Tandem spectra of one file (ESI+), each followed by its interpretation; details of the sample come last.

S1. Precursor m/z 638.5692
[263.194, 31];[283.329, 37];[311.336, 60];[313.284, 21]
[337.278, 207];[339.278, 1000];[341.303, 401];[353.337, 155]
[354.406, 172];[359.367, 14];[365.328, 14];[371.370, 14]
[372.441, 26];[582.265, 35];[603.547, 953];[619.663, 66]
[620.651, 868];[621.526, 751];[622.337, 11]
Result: Tentative composition C39H76NO5+. Some main peaks are unassigned, so the spectrum may be mixed. Elutes at 1405 s.

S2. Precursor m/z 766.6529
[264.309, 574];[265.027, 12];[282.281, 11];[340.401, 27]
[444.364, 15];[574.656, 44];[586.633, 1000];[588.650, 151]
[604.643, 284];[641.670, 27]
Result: Ion formula C46H88NO7+; adduct and structure open. This scan alone may not settle the call. Elutes at 1408 s.

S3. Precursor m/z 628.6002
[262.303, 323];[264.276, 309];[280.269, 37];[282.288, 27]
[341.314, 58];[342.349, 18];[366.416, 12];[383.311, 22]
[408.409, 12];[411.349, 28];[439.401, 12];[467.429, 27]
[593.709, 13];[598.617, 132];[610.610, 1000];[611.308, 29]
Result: Ion formula C42H78NO2+; adduct and structure open. This scan alone may not settle the call. Some main peaks are unassigned, so the spectrum may be mixed. Elutes at 1415 s.

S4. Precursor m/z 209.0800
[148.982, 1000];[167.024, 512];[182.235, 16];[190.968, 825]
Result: Tentative composition C11H13O4+. Some main peaks are unassigned, so the spectrum may be mixed. Elutes at 1418 s.

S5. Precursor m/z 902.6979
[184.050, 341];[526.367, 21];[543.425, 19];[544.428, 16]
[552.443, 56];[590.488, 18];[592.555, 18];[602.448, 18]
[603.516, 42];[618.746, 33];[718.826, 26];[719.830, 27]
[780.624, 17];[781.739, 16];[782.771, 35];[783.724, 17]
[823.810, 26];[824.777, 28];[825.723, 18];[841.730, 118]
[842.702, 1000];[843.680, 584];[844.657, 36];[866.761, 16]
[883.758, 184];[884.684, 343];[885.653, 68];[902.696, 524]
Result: Tentative composition C54H97NO7P+. This scan alone may not settle the call. Elutes at 1423 s.

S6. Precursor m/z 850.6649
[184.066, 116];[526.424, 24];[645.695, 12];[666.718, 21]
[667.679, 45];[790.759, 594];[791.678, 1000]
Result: Ion formula C50H93NO7P+; adduct and structure open. This scan alone may not settle the call. Elutes at 1427 s.

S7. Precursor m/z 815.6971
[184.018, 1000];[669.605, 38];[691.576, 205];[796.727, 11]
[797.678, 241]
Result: Tentative composition C47H96N2O6P+. Elutes at 1437 s.

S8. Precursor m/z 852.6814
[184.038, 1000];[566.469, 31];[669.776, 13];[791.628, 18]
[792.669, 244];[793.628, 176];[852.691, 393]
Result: Tentative composition C50H95NO7P+. This scan alone may not settle the call. Elutes at 1440 s.

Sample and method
Sample origin: Homo sapiens
Mass spectrometer: LTQ Velos ETD
Study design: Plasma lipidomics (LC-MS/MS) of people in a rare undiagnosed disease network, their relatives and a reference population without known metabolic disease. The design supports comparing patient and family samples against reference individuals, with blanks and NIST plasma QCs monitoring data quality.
Material: blood plasma
Clinical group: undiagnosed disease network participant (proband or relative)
Method: LC-MS/MS lipidomics positive mode
Project: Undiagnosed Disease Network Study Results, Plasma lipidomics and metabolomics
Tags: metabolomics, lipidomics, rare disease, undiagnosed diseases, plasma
